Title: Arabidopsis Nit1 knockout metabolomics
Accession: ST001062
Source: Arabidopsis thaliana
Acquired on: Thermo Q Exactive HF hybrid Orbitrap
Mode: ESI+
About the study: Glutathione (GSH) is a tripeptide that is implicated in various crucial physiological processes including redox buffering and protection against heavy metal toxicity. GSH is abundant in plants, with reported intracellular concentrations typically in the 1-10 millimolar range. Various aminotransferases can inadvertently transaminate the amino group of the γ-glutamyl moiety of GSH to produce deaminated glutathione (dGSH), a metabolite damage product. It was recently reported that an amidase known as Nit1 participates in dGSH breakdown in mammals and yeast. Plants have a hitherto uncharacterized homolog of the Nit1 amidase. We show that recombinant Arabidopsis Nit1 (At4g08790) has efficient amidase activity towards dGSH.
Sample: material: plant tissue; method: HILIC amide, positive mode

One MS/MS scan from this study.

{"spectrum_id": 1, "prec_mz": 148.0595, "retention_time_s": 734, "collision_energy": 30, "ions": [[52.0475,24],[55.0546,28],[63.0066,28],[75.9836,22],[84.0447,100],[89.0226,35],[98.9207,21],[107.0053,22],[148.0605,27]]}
By mass alone: 84.0447 C4H6NO+.
